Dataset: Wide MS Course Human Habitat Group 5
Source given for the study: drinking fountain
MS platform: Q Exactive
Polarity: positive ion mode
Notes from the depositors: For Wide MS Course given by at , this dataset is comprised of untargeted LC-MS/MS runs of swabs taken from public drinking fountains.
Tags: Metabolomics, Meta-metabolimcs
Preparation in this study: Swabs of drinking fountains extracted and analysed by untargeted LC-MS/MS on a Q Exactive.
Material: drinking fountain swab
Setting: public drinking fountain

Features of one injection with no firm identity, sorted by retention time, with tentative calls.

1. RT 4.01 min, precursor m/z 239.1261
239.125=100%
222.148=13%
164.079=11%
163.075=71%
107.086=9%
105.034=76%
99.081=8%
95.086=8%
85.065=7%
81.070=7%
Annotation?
Low-mass fragments fit 107.086 C8H11+, 99.081 C6H11O+, 95.086 C7H11+, 85.065 C5H9O+, 81.070 C6H9+. No confident formula. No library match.

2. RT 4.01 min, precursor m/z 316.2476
253.143=40%
185.081=58%
167.106=33% [C10H15O2+]
125.096=39%
111.081=37% [C7H11O+]
109.065=58% [C7H9O+]
107.086=33% [C8H11+]
95.086=100% [C7H11+]
93.070=66% [C7H9+]
81.070=44% [C6H9+]
What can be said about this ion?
C17H34NO4+; most likely C17H30O4 as [M+NH4]+. No structure assigned.

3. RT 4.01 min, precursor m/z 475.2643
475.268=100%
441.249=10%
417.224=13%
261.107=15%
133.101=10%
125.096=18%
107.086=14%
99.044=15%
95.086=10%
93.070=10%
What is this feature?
Candidate ion formulas, none certain: C22H39N2O9+, score 0.70. The first would be C22H38N2O9 as [M+H]+. Assuming C22H39N2O9+: assigned ions: 417.224 C19H33N2O8+, 261.107 C10H17N2O6+, 133.101 C10H13+, 107.086 C8H11+, 99.044 C5H7O2+, 95.086 C7H11+, 93.070 C7H9+. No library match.

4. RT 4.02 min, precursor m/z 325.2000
291.199=26%
149.060=100% [C9H9O2+]
143.070=30% [C7H11O3+]
125.096=36%
123.081=30%
121.101=27%
107.086=31% [C8H11+]
99.044=54% [C5H7O2+]
95.086=33% [C7H11+]
93.070=26% [C7H9+]
Identity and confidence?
C18H29O5+; most likely C18H28O5 as [M+H]+. No structure assigned.
Ranked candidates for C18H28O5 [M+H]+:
  Hymeglusin, CC(=CC(=O)O)C=C(C)CC(C)CCCCC1OC(=O)C1CO, p=0.09
  CC12CC3OCCCC3OC1CC1OC3CCCOC3CC1O2, p=0.05
  other, p=0.86

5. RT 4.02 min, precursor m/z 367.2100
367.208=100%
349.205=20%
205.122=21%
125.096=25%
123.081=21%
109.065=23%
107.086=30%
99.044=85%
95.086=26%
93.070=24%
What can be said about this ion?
Low-mass fragments fit 109.065 C7H9O+, 107.086 C8H11+, 99.044 C5H7O2+, 95.086 C7H11+, 93.070 C7H9+. Candidate ion formulas, none certain: C20H31O6+, score 0.33. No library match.

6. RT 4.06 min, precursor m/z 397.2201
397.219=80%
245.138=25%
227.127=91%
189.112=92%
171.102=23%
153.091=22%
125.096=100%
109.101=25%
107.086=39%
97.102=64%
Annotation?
Low-mass fragments fit 171.102 C9H15O3+, 109.101 C8H13+, 107.086 C8H11+, 97.102 C7H13+. Candidate ion formulas, none certain: C21H33O7+, score 0.15. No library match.

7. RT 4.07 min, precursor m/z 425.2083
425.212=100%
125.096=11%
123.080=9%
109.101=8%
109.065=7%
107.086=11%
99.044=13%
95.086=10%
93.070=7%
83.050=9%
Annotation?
Candidate ion formulas, none certain: C22H34O6P+, score 0.80; C27H30NaO3+, score 0.11. The first would be C22H33O6P as [M+H]+. Assuming C22H34O6P+: peaks explained: 109.101 C8H13+, 109.065 C7H9O+, 107.086 C8H11+, 99.044 C5H7O2+, 95.086 C7H11+, 93.070 C7H9+, 83.050 C5H7O+. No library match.

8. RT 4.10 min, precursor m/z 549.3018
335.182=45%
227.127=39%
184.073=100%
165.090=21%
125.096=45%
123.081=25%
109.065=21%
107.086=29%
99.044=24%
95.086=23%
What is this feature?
Low-mass fragments fit 109.065 C7H9O+, 107.086 C8H11+, 99.044 C5H7O2+, 95.086 C7H11+. No confident formula. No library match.

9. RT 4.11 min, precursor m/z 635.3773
635.378=100% [precursor]
245.138=13% [C12H21O5+]
227.127=25% [C12H19O4+]
189.112=15% [C9H17O4+]
125.096=22%
123.081=13%
107.086=11% [C8H11+]
97.102=12% [C7H13+]
95.050=10% [C6H7O+]
81.070=11% [C6H9+]
What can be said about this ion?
Best ion formula, uncertain: C35H55O10+. This scan alone may not settle the call.

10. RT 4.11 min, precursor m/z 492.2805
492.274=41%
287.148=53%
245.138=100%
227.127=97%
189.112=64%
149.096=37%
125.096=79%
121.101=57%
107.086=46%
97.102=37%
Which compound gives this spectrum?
Candidate ion formulas, none certain: C23H42NO10+, score 0.86. Assuming C23H42NO10+: assigned ions: 287.148 C14H23O6+, 245.138 C12H21O5+, 227.127 C12H19O4+, 189.112 C9H17O4+, 107.086 C8H11+, 97.102 C7H13+. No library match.

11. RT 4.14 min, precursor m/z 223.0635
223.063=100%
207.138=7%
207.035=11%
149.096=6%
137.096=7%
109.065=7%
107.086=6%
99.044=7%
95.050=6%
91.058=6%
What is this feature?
Likely inorganic or metal-containing ion. This scan alone may not settle the call.

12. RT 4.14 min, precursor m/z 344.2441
293.210=62%
291.195=100% [C18H27O3+ (loss of 2 H2O + NH3)]
211.132=80% [C12H19O3+]
167.107=48% [C10H15O2+]
125.096=53%
109.101=52% [C8H13+]
107.086=69% [C8H11+]
95.086=57% [C7H11+]
93.070=52% [C7H9+]
81.070=47% [C6H9+]
Annotation?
Best ion formula, uncertain: C18H34NO5+.

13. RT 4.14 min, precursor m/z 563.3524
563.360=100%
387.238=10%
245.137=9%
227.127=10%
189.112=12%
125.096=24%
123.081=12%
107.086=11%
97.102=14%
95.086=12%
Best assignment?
Low-mass fragments fit 107.086 C8H11+, 97.102 C7H13+, 95.086 C7H11+. Candidate ion formulas, none certain: C27H51N2O10+, score 0.31. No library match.

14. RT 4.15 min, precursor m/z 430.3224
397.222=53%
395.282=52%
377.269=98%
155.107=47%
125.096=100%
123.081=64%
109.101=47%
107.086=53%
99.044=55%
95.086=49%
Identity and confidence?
Low-mass fragments fit 155.107 C9H15O2+, 109.101 C8H13+, 107.086 C8H11+, 99.044 C5H7O2+, 95.086 C7H11+. No confident formula. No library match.

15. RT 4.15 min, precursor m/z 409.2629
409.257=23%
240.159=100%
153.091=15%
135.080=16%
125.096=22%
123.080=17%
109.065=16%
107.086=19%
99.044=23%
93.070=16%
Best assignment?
Low-mass fragments fit 109.065 C7H9O+, 107.086 C8H11+, 99.044 C5H7O2+, 93.070 C7H9+. Candidate ion formulas, none certain: C21H37N4O2S+, score 0.26. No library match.

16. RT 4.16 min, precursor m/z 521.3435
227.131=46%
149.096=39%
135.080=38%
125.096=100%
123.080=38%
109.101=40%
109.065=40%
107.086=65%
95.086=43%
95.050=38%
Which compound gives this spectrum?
Low-mass fragments fit 109.101 C8H13+, 109.065 C7H9O+, 107.086 C8H11+, 95.086 C7H11+, 95.050 C6H7O+. Candidate ion formulas, none certain: C25H49N2O9+, score 0.14. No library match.

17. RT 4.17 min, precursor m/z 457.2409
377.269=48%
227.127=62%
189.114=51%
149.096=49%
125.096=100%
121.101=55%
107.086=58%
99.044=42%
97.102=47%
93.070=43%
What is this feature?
Low-mass fragments fit 107.086 C8H11+, 99.044 C5H7O2+, 97.102 C7H13+, 93.070 C7H9+. No confident formula. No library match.

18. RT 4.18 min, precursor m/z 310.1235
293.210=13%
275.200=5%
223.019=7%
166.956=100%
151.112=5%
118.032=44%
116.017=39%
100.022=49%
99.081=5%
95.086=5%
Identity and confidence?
Low-mass fragments fit 151.112 C10H15O+, 95.086 C7H11+. No confident formula. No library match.

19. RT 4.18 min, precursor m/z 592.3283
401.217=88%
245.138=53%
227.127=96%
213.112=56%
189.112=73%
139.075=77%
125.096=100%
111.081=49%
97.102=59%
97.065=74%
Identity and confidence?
Low-mass fragments fit 111.081 C7H11O+, 97.102 C7H13+, 97.065 C6H9O+. No confident formula. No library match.

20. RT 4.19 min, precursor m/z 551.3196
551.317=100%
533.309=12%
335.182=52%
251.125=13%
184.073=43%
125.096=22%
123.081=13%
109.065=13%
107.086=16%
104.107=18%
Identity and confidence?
Losses from the precursor: H2O to 533.309. Low-mass fragments fit 109.065 C7H9O+, 107.086 C8H11+, 104.107 C5H14NO+. No confident formula. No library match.

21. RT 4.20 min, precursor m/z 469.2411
469.241=100% [precursor]
227.127=29% [C12H19O4+]
189.112=43% [C9H17O4+]
161.096=21% [C11H13O+]
133.101=37% [C10H13+]
125.096=71%
107.086=29% [C8H11+]
97.102=55% [C7H13+]
83.086=23% [C6H11+]
81.070=20% [C6H9+]
Identity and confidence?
Best ion formula, uncertain: C22H38NaO9+.

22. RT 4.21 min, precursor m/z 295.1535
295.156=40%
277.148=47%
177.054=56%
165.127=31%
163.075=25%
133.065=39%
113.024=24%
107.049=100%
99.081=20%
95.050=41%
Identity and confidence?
Low-mass fragments fit 165.127 C11H17O+, 113.024 C5H5O3+, 107.049 C7H7O+, 99.081 C6H11O+, 95.050 C6H7O+. No confident formula. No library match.

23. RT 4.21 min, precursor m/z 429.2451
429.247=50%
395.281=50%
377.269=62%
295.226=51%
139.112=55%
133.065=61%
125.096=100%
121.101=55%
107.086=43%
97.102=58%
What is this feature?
Low-mass fragments fit 139.112 C9H15O+, 107.086 C8H11+, 97.102 C7H13+. No confident formula. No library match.

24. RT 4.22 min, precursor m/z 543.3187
387.238=79% [C20H35O7+]
189.112=45% [C9H17O4+]
143.107=30% [C8H15O2+]
139.075=46% [C8H11O2+]
125.096=100%
111.081=27% [C7H11O+]
107.086=47% [C8H11+]
99.044=31% [C5H7O2+]
97.102=53% [C7H13+]
97.065=90% [C6H9O+]
Identity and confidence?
Best ion formula, uncertain: C28H47O10+. This scan alone may not settle the call.

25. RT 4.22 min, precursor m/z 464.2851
429.248=44% [C22H37O8+ (loss of H2O + NH3)]
259.154=54% [C13H23O5+]
245.138=100% [C12H21O5+]
241.143=51% [C13H21O4+]
227.128=42% [C12H19O4+]
203.128=34% [C10H19O4+]
189.112=42% [C9H17O4+]
139.112=28% [C9H15O+]
125.096=42%
97.102=24% [C7H13+]
Best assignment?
Best ion formula, uncertain: C22H42NO9+.

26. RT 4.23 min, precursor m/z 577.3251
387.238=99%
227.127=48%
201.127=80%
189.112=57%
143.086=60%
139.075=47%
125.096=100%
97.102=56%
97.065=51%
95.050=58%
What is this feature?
Low-mass fragments fit 143.086 C11H11+, 97.102 C7H13+, 97.065 C6H9O+, 95.050 C6H7O+. No confident formula. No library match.

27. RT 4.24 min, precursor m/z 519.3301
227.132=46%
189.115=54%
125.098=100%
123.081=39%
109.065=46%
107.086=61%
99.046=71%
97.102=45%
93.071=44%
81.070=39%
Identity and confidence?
Low-mass fragments fit 109.065 C7H9O+, 107.086 C8H11+, 97.102 C7H13+, 81.070 C6H9+. No confident formula. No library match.

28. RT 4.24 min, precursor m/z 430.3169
395.281=76%
377.269=81% [C23H37O4+ (loss of 2 H2O + NH3)]
295.226=64% [C18H31O3+]
155.106=36% [C9H15O2+]
151.112=39% [C10H15O+]
133.101=46% [C10H13+]
127.112=40% [C8H15O+]
125.096=100%
107.086=40% [C8H11+]
93.070=35% [C7H9+]
What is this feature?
C23H44NO6+; most likely C23H40O6 as [M+NH4]+. No structure assigned.

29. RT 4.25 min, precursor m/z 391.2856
167.034=11% [C8H7O4+]
163.112=4% [C11H15O+]
150.027=10%
149.096=5%
149.023=100% [C8H5O3+]
125.096=5%
123.081=4%
107.086=5% [C8H11+]
99.044=5% [C5H7O2+]
95.086=4% [C7H11+]
Best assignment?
Best ion formula, uncertain: C24H39O4+. Likely class: Benzene and substituted derivatives.

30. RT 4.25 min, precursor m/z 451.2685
451.268=100% [precursor]
227.127=9% [C12H19O4+]
125.096=15%
123.081=9%
109.065=9% [C7H9O+]
107.086=11% [C8H11+]
99.044=12% [C5H7O2+]
95.086=9% [C7H11+]
93.070=9% [C7H9+]
81.070=9% [C6H9+]
Annotation?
Best ion formula, uncertain: C25H39O7+. This scan alone may not settle the call.
